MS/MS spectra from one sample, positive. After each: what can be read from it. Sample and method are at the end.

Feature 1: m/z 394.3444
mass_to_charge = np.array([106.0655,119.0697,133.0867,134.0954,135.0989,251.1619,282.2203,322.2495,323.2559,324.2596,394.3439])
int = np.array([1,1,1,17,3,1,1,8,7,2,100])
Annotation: Likely DODPA, CC(C)(C)CC(C)(C)c1ccc(Nc2ccc(C(C)(C)CC(C)(C)C)cc2)cc1 (C28H43N, [M+H]+). Likely class: Benzene and substituted derivatives. Confidence 0.70. RT 14.1 min.
Peak assignments: 394.3439: C28H44N+ (precursor); 322.2495: C23H32N+ (C5H12 lost); 282.2203: C20H28N+; 134.0954: C9H12N+; 106.0655: C7H8N+
Ranked candidates for C28H43N [M+H]+: DODPA, CC(C)(C)CC(C)(C)c1ccc(Nc2ccc(C(C)(C)CC(C)(C)C)cc2)cc1, p=0.70; CCCCCC(C)(C)c1ccc(Nc2ccc(C(C)(C)CCCCC)cc2)cc1, p=0.12; CCC(C)(C)C(C)(C)c1ccc(Nc2ccc(C(C)(C)C(C)(C)CC)cc2)cc1, p=0.04; something else, p=0.14

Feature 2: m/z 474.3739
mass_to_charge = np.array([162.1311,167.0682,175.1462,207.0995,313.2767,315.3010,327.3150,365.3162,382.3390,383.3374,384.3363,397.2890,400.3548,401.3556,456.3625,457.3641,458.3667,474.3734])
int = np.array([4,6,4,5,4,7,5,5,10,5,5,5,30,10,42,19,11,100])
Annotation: Losses from the precursor: H2O to 456.3625. No formula scored well. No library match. RT 14.2 min.

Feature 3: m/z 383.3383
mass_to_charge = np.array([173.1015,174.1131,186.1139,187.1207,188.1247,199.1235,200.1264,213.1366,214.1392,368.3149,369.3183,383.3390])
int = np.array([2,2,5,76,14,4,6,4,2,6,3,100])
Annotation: Ion formula probably C26H43N2+. This scan alone may not settle the call. RT 15.1 min.

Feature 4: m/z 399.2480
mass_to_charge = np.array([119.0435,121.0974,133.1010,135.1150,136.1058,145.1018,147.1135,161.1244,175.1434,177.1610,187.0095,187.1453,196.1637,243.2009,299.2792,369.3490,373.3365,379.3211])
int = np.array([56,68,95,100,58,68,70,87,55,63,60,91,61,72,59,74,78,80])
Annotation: Ion formula probably C23H36NaO4+. This scan alone may not settle the call. Some main peaks are unassigned, so the spectrum may be mixed. RT 14.7 min.

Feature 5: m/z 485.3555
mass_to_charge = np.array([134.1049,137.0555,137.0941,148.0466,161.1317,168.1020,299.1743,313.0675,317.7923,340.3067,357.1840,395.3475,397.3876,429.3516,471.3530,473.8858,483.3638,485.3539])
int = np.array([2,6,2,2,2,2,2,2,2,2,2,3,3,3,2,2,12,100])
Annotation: No formula scored well. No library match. RT 13.6 min.

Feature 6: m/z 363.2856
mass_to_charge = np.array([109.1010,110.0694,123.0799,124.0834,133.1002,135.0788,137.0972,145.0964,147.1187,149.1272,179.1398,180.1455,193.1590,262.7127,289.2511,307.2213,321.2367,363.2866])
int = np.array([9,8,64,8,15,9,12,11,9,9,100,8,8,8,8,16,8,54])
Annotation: Ion formula probably C23H39O3+. This scan alone may not settle the call. RT 13.3 min.

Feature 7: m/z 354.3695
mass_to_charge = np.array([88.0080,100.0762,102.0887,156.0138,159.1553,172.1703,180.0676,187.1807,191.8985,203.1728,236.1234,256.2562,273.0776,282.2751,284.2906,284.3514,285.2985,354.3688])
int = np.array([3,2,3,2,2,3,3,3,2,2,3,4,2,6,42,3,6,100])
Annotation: The ion is C23H48NO+. This scan alone may not settle the call. RT 13.8 min.

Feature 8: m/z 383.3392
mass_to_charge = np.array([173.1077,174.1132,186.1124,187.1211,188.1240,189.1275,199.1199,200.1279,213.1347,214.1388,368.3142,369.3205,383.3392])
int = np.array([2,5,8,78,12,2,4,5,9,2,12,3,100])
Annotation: Tentative formulas, best first: C26H43N2+, score 0.09. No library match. RT 15.1 min.

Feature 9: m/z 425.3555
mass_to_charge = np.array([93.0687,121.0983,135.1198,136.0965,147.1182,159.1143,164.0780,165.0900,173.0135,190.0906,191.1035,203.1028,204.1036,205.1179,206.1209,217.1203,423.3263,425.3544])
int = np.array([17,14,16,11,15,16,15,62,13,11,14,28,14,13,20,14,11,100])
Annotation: Fragments with one fitting formula: 136.0965 C5H14NO3+. No formula scored well. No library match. RT 13.8 min.

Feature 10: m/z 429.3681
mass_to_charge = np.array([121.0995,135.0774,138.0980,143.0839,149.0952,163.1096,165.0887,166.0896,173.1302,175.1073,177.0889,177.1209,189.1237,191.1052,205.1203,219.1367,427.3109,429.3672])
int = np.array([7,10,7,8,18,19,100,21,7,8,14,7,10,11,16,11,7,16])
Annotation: Ion formula probably C29H49O2+. This scan alone may not settle the call. Some main peaks are unassigned, so the spectrum may be mixed. RT 14.3 min.

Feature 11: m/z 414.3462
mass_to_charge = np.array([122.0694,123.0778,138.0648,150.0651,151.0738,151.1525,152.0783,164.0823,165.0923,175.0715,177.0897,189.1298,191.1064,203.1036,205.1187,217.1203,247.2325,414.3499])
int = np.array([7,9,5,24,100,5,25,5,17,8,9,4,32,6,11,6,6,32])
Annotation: Tentative formulas, best first: C26H44N3O+, score 0.15. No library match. RT 14.2 min.

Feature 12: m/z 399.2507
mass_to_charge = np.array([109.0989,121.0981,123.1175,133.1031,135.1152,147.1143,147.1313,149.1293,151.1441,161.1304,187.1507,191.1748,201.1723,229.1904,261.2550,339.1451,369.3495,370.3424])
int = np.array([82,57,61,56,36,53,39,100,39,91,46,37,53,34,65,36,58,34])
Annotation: Ion formula probably C23H36NaO4+. RT 14.7 min.

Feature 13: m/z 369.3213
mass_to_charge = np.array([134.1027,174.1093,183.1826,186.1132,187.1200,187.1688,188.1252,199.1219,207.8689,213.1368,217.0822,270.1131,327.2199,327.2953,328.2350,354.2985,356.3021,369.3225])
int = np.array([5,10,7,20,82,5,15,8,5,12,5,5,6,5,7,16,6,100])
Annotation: Tentative formulas, best first: C20H41N4O2+, score 0.19. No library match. RT 14.7 min.

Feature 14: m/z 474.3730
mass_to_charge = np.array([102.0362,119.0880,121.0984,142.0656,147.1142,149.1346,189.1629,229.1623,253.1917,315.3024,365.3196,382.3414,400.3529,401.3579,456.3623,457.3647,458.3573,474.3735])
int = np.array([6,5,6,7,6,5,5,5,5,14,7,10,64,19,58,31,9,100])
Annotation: Losses from the precursor: H2O to 456.3623. Fragments with one fitting formula: 142.0656 C10H8N+. No formula scored well. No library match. RT 14.2 min.

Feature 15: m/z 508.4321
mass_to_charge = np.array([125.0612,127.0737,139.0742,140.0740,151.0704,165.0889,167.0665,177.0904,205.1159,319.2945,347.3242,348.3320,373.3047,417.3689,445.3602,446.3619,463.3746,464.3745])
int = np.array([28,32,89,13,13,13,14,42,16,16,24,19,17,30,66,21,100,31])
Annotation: Losses from the precursor: C2H7N to 463.3746, C3H9NO2 to 417.3689. No formula scored well. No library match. RT 13.6 min.

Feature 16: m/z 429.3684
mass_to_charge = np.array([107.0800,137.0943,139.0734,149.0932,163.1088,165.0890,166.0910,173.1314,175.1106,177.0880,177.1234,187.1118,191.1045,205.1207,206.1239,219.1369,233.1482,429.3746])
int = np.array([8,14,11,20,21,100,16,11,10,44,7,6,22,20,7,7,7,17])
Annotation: Ion formula probably C29H49O2+. This scan alone may not settle the call. Some main peaks are unassigned, so the spectrum may be mixed. RT 14.3 min.

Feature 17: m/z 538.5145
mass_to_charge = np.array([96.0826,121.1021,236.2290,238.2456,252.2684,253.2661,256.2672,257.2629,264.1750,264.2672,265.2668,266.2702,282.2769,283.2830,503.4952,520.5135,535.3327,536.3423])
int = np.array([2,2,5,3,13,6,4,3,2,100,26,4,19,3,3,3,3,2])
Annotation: Tentative formulas, best first: C34H68NO3+, score 0.29. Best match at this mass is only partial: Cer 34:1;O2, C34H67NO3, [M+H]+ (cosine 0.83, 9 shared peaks). RT 15.5 min.

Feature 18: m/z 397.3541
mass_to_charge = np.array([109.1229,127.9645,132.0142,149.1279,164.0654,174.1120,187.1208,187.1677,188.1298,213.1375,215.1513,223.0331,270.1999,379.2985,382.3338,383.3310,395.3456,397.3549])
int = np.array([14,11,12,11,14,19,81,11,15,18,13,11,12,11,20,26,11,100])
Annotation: No formula scored well. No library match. RT 15.4 min.

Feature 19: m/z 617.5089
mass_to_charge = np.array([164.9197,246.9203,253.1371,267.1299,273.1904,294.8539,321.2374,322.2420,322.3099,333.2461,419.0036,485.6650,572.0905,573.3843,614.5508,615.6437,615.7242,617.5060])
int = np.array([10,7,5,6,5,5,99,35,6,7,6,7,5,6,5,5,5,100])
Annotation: Ion formula probably C37H70NaO5+. This scan alone may not settle the call. Confidence 0.72. RT 15.7 min.
Peak assignments: 617.5060: C37H70NaO5+ (precursor); 321.2374: C18H34NaO3+

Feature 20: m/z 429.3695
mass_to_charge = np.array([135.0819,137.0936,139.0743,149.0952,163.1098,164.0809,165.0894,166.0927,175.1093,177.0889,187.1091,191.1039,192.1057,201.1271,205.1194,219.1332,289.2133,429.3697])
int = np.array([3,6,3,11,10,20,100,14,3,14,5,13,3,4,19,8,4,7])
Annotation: The ion is C29H49O2+. This scan alone may not settle the call. Confidence 0.92. RT 14.9 min.
Peak assignments: 429.3697: C29H49O2+ (precursor); 201.1271: C14H17O+; 165.0894: C10H13O2+; 149.0952: C10H13O+

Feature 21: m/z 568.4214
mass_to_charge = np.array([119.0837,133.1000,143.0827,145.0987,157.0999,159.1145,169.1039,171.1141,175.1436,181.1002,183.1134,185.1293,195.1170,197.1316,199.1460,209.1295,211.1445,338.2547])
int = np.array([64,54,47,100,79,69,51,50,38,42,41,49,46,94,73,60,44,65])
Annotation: No formula scored well. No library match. RT 13.4 min.

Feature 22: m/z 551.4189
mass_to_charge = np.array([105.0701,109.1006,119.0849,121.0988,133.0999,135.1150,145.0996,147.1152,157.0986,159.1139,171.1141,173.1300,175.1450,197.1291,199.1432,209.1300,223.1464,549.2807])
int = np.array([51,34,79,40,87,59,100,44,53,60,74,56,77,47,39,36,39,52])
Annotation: Fragments with one fitting formula: 109.1006 C8H13+, 105.0701 C8H9+. No formula scored well. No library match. RT 13.5 min.

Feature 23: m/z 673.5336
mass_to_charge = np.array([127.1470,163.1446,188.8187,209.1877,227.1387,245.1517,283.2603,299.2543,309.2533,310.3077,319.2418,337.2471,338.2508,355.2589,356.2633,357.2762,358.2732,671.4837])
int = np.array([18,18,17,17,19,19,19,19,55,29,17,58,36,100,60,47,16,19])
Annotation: Ion formula probably C42H73O6+. This scan alone may not settle the call. Some main peaks are unassigned, so the spectrum may be mixed. RT 13.9 min.

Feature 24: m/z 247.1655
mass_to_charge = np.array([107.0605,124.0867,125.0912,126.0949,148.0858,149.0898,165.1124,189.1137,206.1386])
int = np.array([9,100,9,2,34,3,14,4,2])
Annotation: Ion formula probably C12H19N6+. Confidence 0.74. RT 16.2 min.
Peak assignments: 189.1137: C10H13N4+ (C2H6N2 lost); 165.1124: C8H13N4+ (C4H6N2 lost); 148.0858: C8H10N3+ (C4H9N3 lost); 124.0867: C6H10N3+; 107.0605: C6H7N2+

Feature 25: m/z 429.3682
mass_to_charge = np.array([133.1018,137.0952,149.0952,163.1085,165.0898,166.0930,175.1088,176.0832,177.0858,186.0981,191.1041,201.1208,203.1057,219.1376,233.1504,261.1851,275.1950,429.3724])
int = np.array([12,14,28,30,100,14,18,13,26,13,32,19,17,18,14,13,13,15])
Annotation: Ion formula probably C29H49O2+. This scan alone may not settle the call. RT 14.3 min.

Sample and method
Listed for the study as a whole: Homo sapiens, Rattus norvegicus
Mass spectrometer: maXis
Preparation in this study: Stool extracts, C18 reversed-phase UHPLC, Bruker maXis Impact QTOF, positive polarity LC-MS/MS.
Sample metadata: method: C18 RP-UHPLC, positive mode, Bruker maXis Impact; material: stool
Project: Global Stool Dataset - C18-LC-MS/MS Positive polarity
MassIVE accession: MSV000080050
